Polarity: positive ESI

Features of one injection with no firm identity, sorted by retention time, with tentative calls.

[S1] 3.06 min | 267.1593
209.1176 / 100 [C12H17O3+ loss of C3H6O]
245.0698 / 50
249.1486 / 39 [C15H21O3+ loss of H2O]
267.1582 / 34 [C15H23O4+ (precursor)]
227.0592 / 30
99.0441 / 27 [C5H7O2+]
167.1068 / 23 [C10H15O2+]
125.0600 / 23 [C7H9O2+]
191.1071 / 22 [C12H15O2+ loss of C3H8O2]
149.0963 / 19 [C10H13O+]
189.1278 / 19 [C13H17O+ loss of C2H6O3]
231.1381 / 16 [C15H19O2+ loss of 2 H2O]
123.0807 / 15 [C8H11O+]
263.0804 / 15
210.1209 / 13
141.0913 / 13 [C8H13O2+]
125.0964 / 12 [C8H13O+]
121.1015 / 12 [C9H13+]
Interpretation: Ion C15H23O4+, likely [M+H]+ of C15H22O4; structure open. Estimated probability 0.80.

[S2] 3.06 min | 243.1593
71.0495 / 100 [C4H7O+]
209.1541 / 99
183.1384 / 98 [C11H19O2+ loss of C2H4O2]
99.0806 / 89 [C6H11O+]
73.0651 / 80 [C4H9O+]
95.0856 / 74 [C7H11+]
198.1858 / 73
121.1014 / 72 [C9H13+]
97.0649 / 66 [C6H9O+]
167.1069 / 64 [C10H15O2+ loss of C3H8O2]
81.0701 / 64 [C6H9+]
93.0700 / 63 [C7H9+]
183.1021 / 62 [C10H15O3+ loss of C3H8O]
133.1015 / 59 [C10H13+]
227.1279 / 52 [C12H19O4+ loss of CH4]
151.1120 / 49 [C10H15O+ loss of C3H8O3]
191.1433 / 48
119.0859 / 45 [C9H11+]
Interpretation: Ion C13H23O4+, likely [M+H]+ of C13H22O4; structure open. Estimated probability 0.86.

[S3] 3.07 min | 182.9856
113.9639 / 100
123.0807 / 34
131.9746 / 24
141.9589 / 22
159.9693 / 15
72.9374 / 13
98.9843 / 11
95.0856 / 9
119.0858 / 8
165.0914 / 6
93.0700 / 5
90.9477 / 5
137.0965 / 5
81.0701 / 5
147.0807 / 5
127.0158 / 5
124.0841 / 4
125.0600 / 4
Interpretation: Likely iron adduct ion: FeC5H7N2O2+. This scan alone may not settle the call. Estimated probability 0.92.

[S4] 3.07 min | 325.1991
325.1988 / 100 [C16H30NaO5+ (precursor)]
261.0421 / 15
59.0497 / 10 [C3H7O+]
99.0442 / 7 [C5H7O2+]
123.0807 / 6 [C8H11O+]
107.0856 / 6 [C8H11+]
125.0964 / 5 [C8H13O+]
85.0651 / 5 [C5H9O+]
109.0649 / 5 [C7H9O+]
95.0492 / 4 [C6H7O+]
111.0806 / 4 [C7H11O+]
95.0856 / 4 [C7H11+]
121.1015 / 4 [C9H13+]
97.0648 / 4 [C6H9O+]
291.1960 / 4
149.0965 / 4 [C10H13O+]
93.0700 / 3 [C7H9+]
163.1117 / 3 [C11H15O+]
Interpretation: Ion C16H30NaO5+, likely [M+Na]+ of C16H30O5; structure open. This ion alone may not settle the call. Estimated probability 0.71.

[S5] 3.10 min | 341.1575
341.1573 / 100 [C15H26NaO7+ (precursor)]
267.1568 / 30 [C13H24NaO4+ loss of C2H2O3]
99.0441 / 15 [C5H7O2+]
111.0806 / 12 [C7H11O+]
123.0806 / 12 [C8H11O+]
95.0856 / 9 [C7H11+]
95.0491 / 9 [C6H7O+]
71.0494 / 9 [C4H7O+]
165.0742 / 8
307.1537 / 8
164.0707 / 7
109.0650 / 7 [C7H9O+]
97.0650 / 7 [C6H9O+]
85.0649 / 6 [C5H9O+]
133.1015 / 6 [C10H13+]
125.0963 / 6 [C8H13O+]
151.0757 / 6 [C9H11O2+]
169.0500 / 6 [C8H9O4+]
Interpretation: Best ion formula, uncertain: C15H26NaO7+. This spectrum alone may not be enough to confirm it. Estimated probability 0.61.

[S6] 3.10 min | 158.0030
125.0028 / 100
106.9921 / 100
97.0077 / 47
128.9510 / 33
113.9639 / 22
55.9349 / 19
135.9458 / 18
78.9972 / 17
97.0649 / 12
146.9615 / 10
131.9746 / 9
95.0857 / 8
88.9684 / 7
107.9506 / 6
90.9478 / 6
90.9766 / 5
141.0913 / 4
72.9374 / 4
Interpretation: Unassigned.

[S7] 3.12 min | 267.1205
267.1205 / 100 [C12H20NaO5+ (precursor)]
209.1177 / 23 [C12H17O3+ loss of H3NaO2]
99.0441 / 18 [C5H7O2+]
249.1485 / 17
69.0339 / 13 [C4H5O+]
149.0964 / 10 [C10H13O+]
189.1279 / 9
249.1960 / 9
123.0807 / 9 [C8H11O+]
125.0600 / 8 [C7H9O2+]
231.1380 / 8
207.1386 / 7
191.1070 / 7 [C12H15O2+ loss of H5NaO3]
145.1015 / 6 [C11H13+]
127.0757 / 6 [C7H11O2+]
107.0857 / 6 [C8H11+]
71.0495 / 6 [C4H7O+]
181.1228 / 5 [C11H17O2+ loss of CH3NaO3]
Interpretation: Ion C12H20NaO5+, likely [M+Na]+ of C12H20O5; structure open. Estimated probability 0.85.

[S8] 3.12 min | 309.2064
59.0496 / 100 [C3H7O+]
291.2080 / 27
209.1178 / 21 [C12H17O3+]
125.0963 / 19 [C8H13O+]
99.0442 / 18 [C5H7O2+]
95.0856 / 18 [C7H11+]
117.0912 / 18 [C6H13O2+]
123.0807 / 17 [C8H11O+]
95.0492 / 16 [C6H7O+]
121.1015 / 16 [C9H13+]
85.0649 / 16 [C5H9O+]
153.0409 / 15
125.0600 / 15 [C7H9O2+]
107.0857 / 15 [C8H11+]
81.0700 / 14 [C6H9+]
119.0859 / 14 [C9H11+]
99.0806 / 14 [C6H11O+]
133.1017 / 13 [C10H13+]
Interpretation: Best ion formula, uncertain: C18H29O4+. Estimated probability 0.90.
